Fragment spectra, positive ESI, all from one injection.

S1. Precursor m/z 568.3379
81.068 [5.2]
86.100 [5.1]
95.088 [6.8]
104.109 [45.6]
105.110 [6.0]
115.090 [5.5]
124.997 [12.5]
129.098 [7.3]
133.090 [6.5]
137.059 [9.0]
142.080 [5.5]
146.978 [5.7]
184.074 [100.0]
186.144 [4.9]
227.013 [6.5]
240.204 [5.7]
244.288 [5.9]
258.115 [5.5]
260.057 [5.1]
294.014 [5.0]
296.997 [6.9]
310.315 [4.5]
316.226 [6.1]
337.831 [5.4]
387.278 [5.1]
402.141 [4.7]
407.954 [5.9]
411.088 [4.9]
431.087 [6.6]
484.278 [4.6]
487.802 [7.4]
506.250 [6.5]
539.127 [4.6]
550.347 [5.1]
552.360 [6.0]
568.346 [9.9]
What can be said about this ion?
Peaks explained: 184.074 C5H15NO4P+, 137.059 C8H9O2+. Tentatively the lipid LPC 22:6 (C30H50NO7P, [M+H]+). Confidence 0.54. Observed at 6.7 min.

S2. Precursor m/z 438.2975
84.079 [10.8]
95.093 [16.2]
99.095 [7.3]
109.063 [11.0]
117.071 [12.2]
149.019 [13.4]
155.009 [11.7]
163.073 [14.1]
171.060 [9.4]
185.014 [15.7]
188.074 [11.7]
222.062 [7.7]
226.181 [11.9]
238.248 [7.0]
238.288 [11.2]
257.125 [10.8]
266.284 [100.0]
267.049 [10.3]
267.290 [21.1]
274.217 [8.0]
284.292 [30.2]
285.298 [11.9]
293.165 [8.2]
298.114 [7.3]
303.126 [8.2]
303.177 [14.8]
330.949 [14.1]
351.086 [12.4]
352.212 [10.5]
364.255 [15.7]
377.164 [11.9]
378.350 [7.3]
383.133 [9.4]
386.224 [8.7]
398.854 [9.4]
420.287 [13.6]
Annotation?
Precursor loses H2O to 420.287. Fragments: 420.287 C21H43NO5P+, 266.284 C18H36N+. Tentatively the lipid LPE O-16:1 (C21H44NO6P, [M+H]+). Observed at 6.9 min.

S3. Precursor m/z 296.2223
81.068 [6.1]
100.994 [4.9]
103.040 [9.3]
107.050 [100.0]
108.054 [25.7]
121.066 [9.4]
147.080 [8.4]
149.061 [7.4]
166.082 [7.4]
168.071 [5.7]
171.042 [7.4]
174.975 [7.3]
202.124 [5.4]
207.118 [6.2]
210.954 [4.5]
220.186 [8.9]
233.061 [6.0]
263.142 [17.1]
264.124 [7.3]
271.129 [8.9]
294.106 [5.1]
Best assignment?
Ion formula C17H30NO3+; adduct and structure open. A better scan would help confirm this. Confidence 0.92. Observed at 6.6 min.

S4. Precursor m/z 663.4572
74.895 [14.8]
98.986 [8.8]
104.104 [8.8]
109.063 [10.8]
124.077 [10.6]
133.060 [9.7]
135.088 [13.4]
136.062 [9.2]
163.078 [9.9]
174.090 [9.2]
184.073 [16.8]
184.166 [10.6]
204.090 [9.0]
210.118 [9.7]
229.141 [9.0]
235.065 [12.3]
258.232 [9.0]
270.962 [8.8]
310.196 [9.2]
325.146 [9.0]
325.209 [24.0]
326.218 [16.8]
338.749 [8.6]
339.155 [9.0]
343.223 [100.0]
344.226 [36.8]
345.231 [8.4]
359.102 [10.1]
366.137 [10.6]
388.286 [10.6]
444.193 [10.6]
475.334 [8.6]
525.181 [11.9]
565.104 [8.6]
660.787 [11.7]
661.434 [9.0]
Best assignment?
Ion formula C40H64NaO6+; adduct and structure open. A better scan would help confirm this. Observed at 7.3 min.

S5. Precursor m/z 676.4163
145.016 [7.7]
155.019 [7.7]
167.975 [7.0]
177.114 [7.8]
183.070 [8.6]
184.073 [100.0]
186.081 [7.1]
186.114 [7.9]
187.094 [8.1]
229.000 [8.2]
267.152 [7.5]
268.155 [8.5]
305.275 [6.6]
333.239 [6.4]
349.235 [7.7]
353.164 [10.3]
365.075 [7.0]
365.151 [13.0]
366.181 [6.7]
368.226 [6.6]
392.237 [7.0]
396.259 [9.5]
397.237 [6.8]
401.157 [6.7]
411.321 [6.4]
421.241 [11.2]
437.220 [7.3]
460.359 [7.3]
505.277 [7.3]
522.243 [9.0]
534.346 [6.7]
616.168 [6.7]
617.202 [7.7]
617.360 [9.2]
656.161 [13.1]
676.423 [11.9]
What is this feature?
Assigned ions: 460.359 C32H46NO+, 397.237 C18H38O7P+, 365.151 C19H26O5P+, 268.155 C14H22NO4+, 184.073 C5H15NO4P+, 155.019 C3H7O7+. Likely the lipid PS 28:2 (C34H62NO10P, [M+H]+). Confidence 0.74. Observed at 7.2 min.

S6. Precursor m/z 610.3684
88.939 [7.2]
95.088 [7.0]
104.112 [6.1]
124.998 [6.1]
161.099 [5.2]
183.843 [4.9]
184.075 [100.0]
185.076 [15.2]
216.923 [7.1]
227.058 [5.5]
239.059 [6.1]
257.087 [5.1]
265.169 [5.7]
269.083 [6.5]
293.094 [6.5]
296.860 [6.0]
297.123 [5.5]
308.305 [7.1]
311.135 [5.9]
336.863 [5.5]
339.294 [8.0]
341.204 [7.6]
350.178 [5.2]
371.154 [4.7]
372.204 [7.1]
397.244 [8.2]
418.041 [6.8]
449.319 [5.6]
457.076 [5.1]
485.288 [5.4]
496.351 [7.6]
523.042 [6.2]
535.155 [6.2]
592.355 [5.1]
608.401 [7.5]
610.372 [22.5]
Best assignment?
Tentative composition C29H57NO10P+. Class: Glycerophospholipids. Confidence 0.57. Observed at 7.0 min.

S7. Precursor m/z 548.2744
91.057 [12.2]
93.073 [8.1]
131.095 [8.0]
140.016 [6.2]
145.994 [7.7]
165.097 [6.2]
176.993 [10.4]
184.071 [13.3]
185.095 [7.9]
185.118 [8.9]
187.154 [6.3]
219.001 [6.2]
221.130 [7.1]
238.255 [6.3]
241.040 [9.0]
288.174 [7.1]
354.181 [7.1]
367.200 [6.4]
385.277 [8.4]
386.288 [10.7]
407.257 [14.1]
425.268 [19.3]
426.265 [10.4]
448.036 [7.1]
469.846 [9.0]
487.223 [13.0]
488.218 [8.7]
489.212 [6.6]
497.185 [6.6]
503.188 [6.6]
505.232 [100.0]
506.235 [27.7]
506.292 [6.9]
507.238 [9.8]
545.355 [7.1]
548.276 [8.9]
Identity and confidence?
Precursor loses C2H8NO4P to 407.257. Tentative composition C27H44NNaO7P+. This ion alone may not settle the call. Confidence 0.87. Observed at 6.6 min.

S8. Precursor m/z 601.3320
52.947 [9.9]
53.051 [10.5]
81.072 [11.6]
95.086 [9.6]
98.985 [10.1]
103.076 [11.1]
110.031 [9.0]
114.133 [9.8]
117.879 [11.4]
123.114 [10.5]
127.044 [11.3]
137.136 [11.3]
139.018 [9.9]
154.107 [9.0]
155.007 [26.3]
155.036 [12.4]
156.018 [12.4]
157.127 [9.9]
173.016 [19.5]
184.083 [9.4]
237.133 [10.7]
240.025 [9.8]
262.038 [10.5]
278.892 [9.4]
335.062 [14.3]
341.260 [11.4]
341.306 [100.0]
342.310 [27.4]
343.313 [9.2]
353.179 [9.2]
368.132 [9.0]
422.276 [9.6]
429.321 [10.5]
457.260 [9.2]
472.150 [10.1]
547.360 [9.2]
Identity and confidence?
Tentatively the lipid LPI 18:0 (C27H53O12P, [M+H]+). A better scan would help confirm this. Confidence 0.69. Observed at 7.3 min.

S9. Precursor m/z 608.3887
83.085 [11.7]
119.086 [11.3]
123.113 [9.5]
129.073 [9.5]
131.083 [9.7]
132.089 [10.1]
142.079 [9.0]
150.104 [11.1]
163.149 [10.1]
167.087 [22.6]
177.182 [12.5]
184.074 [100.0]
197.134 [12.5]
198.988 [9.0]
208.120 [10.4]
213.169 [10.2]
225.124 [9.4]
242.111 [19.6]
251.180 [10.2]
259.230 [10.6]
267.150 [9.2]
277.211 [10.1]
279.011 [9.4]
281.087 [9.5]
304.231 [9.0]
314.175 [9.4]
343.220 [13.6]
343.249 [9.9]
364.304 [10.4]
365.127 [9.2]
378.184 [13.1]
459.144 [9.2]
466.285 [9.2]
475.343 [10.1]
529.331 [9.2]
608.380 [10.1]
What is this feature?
Tentative composition C30H59NO9P+. A better scan would help confirm this. Confidence 0.73. Observed at 7.3 min.

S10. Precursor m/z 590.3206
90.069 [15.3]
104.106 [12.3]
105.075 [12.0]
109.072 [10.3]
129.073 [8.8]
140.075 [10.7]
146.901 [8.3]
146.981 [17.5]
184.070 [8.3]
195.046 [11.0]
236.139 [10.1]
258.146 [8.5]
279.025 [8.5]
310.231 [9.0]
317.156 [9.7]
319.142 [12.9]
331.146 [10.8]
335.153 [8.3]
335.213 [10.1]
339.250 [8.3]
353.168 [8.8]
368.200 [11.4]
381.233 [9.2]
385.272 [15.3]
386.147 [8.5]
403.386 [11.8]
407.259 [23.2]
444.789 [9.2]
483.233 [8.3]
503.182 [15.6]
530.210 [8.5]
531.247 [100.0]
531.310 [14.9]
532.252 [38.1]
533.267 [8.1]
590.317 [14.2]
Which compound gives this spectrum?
Precursor loses C3H9N to 531.247. Fragments: 531.247 C27H41NaO7P+, 407.259 C27H35O3+, 146.981 C2H5NaO4P+, 104.106 C5H14NO+. Tentatively the lipid LPC 22:6 (C30H50NO7P, [M+Na]+). Confidence 0.57. Observed at 6.6 min.

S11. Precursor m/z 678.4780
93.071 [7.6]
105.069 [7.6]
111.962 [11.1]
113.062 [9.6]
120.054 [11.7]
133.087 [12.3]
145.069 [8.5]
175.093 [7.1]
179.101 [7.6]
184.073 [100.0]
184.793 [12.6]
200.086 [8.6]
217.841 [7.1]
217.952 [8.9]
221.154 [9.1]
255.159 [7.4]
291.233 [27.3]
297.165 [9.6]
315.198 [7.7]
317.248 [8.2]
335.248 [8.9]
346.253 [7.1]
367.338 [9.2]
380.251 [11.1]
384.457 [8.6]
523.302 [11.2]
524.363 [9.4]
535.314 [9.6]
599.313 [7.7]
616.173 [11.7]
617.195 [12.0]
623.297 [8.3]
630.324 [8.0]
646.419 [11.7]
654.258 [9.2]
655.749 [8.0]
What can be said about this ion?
Small ions: 105.069 C8H9+, 93.071 C7H9+. Observed at 7.4 min.

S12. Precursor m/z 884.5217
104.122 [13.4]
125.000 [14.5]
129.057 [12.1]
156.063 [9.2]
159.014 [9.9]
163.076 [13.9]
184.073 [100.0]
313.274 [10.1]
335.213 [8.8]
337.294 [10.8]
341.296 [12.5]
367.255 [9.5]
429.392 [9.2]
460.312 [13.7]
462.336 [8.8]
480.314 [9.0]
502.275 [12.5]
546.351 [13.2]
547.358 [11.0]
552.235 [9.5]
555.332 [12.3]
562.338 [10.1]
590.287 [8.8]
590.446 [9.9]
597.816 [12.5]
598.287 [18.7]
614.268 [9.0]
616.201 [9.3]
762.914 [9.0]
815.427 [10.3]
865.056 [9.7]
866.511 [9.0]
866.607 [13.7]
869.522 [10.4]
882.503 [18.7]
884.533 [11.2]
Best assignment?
Tentative composition C44H80NNaO13P+. This ion alone may not settle the call. Confidence 0.70. Observed at 7.5 min.

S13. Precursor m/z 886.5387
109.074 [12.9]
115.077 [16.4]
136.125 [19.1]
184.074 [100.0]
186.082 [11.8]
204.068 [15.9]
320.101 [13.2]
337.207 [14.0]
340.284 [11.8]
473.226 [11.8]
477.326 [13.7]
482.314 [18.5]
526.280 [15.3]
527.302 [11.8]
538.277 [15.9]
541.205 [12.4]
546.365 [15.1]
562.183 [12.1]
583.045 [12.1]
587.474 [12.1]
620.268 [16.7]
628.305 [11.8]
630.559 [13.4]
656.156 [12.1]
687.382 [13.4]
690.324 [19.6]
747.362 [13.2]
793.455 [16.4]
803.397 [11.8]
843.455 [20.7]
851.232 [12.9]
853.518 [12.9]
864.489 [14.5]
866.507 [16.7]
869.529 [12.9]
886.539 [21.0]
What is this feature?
Tentative composition C46H81NO13P+. A better scan would help confirm this. Confidence 0.75. Observed at 7.4 min.
Ranked candidates for C46H80NO13P [M+H]+: CCCCCC(O)C=CC1OC(O)CC(O)C1CC=CCCCC(=O)OC(COC(=O)CCCCCCCCc1oc(CCC)c(C)c1C)COP(=O)([O-])OCC[N+](C)(C)C (5%); CCCCCC(O)C=CC1OC(O)CC(O)C1CC=CCCCC(=O)OCC(COP(=O)([O-])OCC[N+](C)(C)C)OC(=O)CCCCCCCCc1oc(CCC)c(C)c1C (5%); none of these (90%)

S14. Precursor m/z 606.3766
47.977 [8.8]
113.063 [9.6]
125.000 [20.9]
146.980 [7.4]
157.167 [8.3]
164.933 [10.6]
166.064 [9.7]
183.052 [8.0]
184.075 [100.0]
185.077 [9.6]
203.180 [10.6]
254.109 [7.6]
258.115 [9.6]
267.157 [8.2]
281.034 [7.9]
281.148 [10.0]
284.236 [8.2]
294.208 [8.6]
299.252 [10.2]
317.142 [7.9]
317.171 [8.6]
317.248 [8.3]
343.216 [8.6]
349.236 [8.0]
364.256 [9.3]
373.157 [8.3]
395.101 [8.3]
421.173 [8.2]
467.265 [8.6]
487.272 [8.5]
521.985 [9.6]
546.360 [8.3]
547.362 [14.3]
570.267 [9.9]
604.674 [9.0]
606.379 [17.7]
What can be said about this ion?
Tentatively the lipid PC 22:2;O (C30H56NO9P, [M+H]+). A better scan would help confirm this. Confidence 0.54. Observed at 7.3 min.

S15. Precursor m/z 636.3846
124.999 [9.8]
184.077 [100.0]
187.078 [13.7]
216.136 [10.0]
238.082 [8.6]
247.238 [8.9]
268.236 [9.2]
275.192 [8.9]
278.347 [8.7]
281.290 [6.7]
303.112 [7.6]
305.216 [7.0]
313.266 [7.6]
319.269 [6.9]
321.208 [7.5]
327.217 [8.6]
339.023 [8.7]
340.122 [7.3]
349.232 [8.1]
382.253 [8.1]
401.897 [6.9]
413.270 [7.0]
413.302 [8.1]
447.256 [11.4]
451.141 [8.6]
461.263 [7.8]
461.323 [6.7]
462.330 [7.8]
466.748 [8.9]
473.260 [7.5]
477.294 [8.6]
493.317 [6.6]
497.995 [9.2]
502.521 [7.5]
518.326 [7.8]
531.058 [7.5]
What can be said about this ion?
Tentative composition C31H59NO10P+. Observed at 6.9 min.

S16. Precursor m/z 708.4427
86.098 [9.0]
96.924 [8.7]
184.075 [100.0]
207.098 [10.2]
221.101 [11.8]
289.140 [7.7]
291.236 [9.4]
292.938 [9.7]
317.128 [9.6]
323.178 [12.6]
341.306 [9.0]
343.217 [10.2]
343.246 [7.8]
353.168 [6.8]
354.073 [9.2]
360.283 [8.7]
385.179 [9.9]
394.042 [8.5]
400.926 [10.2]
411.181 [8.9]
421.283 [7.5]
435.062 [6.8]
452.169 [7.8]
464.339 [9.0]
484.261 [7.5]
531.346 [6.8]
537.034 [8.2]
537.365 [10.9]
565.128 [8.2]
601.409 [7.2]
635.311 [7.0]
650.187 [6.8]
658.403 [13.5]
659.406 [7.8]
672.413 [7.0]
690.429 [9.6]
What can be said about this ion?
Ranked ion formulas (unconfirmed): C37H62N3O10+, score 0.32. Observed at 7.3 min.

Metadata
Organism: Mus musculus
Mass spectrometer: maXis
Sample metadata: extract: ethanol-water (9:1); health: healthy; method: extraction ethanol-water (9:1); C18 positive ESI; sex: female; genotype: germ free
Data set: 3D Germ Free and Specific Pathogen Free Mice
